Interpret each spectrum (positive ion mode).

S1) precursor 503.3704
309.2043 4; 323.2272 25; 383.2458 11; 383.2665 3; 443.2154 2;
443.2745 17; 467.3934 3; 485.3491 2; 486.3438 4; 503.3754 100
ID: Precursor loses NH3 to 486.3438, HCl to 467.3934. Formula: undetermined. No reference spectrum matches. Eluted at 3.3 min.

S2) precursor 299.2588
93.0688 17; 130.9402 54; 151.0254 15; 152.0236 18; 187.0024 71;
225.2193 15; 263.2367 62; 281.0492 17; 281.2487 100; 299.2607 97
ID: Precursor loses H2O to 281.2487, 2 H2O to 263.2367. Formula: undetermined. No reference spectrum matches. Eluted at 3.0 min.

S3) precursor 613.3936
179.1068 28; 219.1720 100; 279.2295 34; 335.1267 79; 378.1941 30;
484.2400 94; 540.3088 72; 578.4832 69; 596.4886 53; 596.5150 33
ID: Formula: undetermined. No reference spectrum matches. Eluted at 3.4 min.

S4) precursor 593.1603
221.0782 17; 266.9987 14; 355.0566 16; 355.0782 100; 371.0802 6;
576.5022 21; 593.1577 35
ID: Reads as siloxane background ion. (p = 0.95). Eluted at 4.0 min.

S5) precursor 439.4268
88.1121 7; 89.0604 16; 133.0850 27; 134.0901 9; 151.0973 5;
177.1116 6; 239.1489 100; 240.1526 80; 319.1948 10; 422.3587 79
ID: Small ions: 89.0604 C4H9O2+, 88.1121 C5H14N+. Commonly read as 89.0604 (polyethylene glycol unit), though other structures fit. Formula: undetermined. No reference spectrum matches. Eluted at 2.1 min.

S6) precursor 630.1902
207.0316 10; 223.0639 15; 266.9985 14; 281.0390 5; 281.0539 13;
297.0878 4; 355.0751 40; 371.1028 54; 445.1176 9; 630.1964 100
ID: Reads as siloxane background ion. (p = 0.95). Eluted at 5.2 min.

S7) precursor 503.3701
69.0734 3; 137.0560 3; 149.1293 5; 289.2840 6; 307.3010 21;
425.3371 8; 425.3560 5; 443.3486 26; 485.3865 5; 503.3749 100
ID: Precursor loses C2H4O2 to 443.3486. Formula candidates: C26H51N2O7+, score 0.28. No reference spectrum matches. Eluted at 5.2 min.

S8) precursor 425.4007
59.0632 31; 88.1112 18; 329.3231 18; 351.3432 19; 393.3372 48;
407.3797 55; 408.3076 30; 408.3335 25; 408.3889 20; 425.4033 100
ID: Small ions: 88.1112 C5H14N+. Formula: undetermined. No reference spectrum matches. Eluted at 4.3 min.

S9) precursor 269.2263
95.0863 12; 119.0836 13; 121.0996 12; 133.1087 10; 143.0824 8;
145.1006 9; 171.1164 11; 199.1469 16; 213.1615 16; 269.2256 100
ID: Ion formula C20H29+; adduct and structure open. Eluted at 2.5 min.

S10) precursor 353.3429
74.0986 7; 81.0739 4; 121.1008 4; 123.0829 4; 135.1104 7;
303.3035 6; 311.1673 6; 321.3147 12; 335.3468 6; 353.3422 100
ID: Small ions: 121.1008 C9H13+. Formula: undetermined. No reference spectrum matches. Eluted at 4.6 min.

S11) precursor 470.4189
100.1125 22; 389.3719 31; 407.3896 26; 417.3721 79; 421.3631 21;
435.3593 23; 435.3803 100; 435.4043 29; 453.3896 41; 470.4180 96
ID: Precursor loses H2O + NH3 to 435.3803. Small ions: 100.1125 C6H14N+. Formula: undetermined. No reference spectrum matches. Eluted at 3.3 min.

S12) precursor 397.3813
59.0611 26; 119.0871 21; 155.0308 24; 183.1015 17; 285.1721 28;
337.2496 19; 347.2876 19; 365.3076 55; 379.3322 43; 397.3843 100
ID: Small ions: 59.0611 C2H7N2+. Formula: undetermined. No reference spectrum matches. Eluted at 3.6 min.

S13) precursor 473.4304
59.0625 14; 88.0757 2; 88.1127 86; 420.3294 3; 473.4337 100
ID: Small ions: 88.1127 C5H14N+. Formula candidates: C27H57N2O4+, score 0.37. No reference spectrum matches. Eluted at 3.0 min.

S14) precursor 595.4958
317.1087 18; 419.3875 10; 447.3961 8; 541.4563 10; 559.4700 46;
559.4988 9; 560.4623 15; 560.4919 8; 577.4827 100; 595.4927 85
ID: Ion formula probably C36H67O6+. (p = 0.52). Eluted at 2.2 min.
Annotated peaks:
- 419.3875 C28H51O2+
- 447.3961 C33H51+
- 559.4700 C36H63O4+ (2 H2O lost)
- 577.4827 C36H65O5+ (H2O lost)
- 595.4927 C36H67O6+ (precursor)

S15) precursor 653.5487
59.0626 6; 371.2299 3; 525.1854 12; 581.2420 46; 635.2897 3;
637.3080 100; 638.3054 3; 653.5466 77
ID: Ion formula probably C38H73N2O6+. This ion alone may not settle the call. Much of the strong signal is not assigned to this ion. Eluted at 2.5 min.

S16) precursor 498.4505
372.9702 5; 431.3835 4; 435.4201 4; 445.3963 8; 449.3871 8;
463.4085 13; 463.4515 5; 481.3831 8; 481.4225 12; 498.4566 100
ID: Precursor loses NH3 to 481.4225. Formula: undetermined. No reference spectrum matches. Eluted at 4.4 min.

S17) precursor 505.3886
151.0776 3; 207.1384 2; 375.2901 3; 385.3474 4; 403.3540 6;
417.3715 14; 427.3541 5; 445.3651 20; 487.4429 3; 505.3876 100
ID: Ion formula probably C31H53O5+. A better scan would help confirm this. (p = 0.88). Eluted at 5.0 min.
Annotated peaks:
- 207.1384 C13H19O2+
- 375.2901 C24H39O3+
- 385.3474 C27H45O+
- 417.3715 C28H49O2+ (C3H4O3 lost)
- 445.3651 C29H49O3+ (C2H4O2 lost)
- 505.3876 C31H53O5+ (precursor)

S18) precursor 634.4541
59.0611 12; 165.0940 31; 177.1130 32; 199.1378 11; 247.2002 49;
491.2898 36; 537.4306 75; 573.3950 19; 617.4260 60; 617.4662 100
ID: Precursor loses NH3 to 617.4260. Small ions: 59.0611 C2H7N2+. Formula: undetermined. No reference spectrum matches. Eluted at 4.4 min.

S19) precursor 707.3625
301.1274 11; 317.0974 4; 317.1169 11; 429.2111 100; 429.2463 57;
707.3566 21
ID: Formula candidates: C37H55O13+, score 0.55; C35H56NaO13+, score 0.13. Top candidate: [M+H]+ of C37H54O13. Assuming C37H55O13+: fragments: 429.2463 C22H37O8+, 429.2111 C21H33O9+, 317.1169 C21H17O3+, 301.1274 C14H21O7+. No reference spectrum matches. Eluted at 4.0 min.

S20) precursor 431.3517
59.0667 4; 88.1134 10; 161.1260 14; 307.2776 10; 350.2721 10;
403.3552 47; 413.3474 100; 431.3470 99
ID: Ion formula probably C28H47O3+. May be an in-source fragment. Eluted at 2.1 min.

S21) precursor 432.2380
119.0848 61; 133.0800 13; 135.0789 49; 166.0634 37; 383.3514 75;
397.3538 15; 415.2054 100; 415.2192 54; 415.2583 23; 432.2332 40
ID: Ion formula probably C24H34NO6+. The call may need more than this one scan. Eluted at 5.5 min.

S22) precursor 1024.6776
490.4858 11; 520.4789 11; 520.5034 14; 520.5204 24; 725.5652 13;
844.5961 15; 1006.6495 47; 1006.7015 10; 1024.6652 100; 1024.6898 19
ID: Ion formula probably C52H98NO18+. Eluted at 5.7 min.

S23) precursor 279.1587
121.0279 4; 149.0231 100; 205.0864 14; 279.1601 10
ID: Likely formula C16H22O4 ([M+H]+, ion C16H23O4+). Class: Benzene and substituted derivatives. (p = 0.86). Eluted at 2.8 min.
Annotated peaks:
- 121.0279 C7H5O2+
- 149.0231 C8H5O3+
- 205.0864 C12H13O3+ (C4H10O lost)
- 279.1601 C16H23O4+ (precursor)
Possible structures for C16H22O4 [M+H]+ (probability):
- Dibutyl phthalate, CCCCOC(=O)c1ccccc1C(=O)OCCCC 38%
- Diisobutyl phthalate, CC(C)COC(=O)c1ccccc1C(=O)OCC(C)C 8%
- Octyl hydrogen phthalate, CCCCCCCCOC(=O)c1ccccc1C(=O)O 6%
- Butyl isobutyl phthalate, CCCCOC(=O)c1ccccc1C(=O)OCC(C)C 3%
- something else 45%

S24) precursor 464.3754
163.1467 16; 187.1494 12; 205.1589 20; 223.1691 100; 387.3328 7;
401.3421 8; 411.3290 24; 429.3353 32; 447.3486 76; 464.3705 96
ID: Likely formula C28H46O4 ([M+NH4]+, ion C28H50NO4+). (p = 0.77). Eluted at 1.8 min.
Annotated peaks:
- 205.1589 C14H21O+
- 223.1691 C14H23O2+
- 401.3421 C27H45O2+ (CH5NO2 lost)
- 429.3353 C28H45O3+ (H2O + NH3 lost)
- 447.3486 C28H47O4+ (NH3 lost)
- 464.3705 C28H50NO4+ (precursor)

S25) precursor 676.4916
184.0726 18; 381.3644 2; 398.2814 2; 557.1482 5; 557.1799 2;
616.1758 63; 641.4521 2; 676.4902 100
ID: Ion formula C36H71NO8P+; adduct and structure open. Eluted at 4.6 min.

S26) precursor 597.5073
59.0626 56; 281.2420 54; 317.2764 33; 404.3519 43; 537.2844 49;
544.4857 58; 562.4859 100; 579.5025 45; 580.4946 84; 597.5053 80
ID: Ion formula probably C36H69O6+. This ion alone may not settle the call. Eluted at 3.0 min.

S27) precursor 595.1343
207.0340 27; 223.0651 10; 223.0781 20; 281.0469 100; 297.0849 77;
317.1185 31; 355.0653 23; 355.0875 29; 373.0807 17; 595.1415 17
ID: Reads as siloxane background ion. (p = 0.95). Eluted at 5.3 min.

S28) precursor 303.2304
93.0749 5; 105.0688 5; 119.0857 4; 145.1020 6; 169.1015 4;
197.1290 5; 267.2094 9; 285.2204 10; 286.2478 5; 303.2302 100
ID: Ion formula probably C20H31O2+. Eluted at 2.0 min.

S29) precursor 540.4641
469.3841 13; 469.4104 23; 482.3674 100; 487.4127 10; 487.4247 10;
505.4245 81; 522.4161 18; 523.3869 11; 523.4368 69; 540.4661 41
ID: Ion formula probably C32H62NO5+. (p = 0.52). Eluted at 2.0 min.
Annotated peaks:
- 487.4127 C32H55O3+ (2 H2O + NH3 lost)
- 505.4245 C32H57O4+ (H2O + NH3 lost)
- 523.4368 C32H59O5+ (NH3 lost)
- 540.4661 C32H62NO5+ (precursor)

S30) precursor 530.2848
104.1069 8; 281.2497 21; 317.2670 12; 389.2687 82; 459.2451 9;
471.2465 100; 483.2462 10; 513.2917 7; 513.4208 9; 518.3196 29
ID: Ion formula probably C26H45NO8P+. Eluted at 1.5 min.

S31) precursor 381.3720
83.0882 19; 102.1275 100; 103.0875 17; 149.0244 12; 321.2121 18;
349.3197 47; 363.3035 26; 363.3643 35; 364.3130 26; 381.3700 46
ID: Small ions: 102.1275 C6H16N+. Formula: undetermined. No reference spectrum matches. Eluted at 3.3 min.

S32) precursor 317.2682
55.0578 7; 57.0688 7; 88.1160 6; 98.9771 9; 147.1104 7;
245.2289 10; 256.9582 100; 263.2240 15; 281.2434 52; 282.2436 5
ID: Ion formula probably C18H37O4+. The call may need more than this one scan. Eluted at 2.9 min.

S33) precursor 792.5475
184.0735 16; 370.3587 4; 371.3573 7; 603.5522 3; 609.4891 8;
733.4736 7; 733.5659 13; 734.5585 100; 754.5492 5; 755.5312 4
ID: Ion formula probably C43H80NNaO8P+. Eluted at 6.0 min.

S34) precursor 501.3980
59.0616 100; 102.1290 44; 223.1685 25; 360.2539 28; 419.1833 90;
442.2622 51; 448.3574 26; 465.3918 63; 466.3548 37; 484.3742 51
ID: Formula: undetermined. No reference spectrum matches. Eluted at 1.2 min.

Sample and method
Run type: pooled QC
Method: positive mode QTOF lipidomics
Dataset: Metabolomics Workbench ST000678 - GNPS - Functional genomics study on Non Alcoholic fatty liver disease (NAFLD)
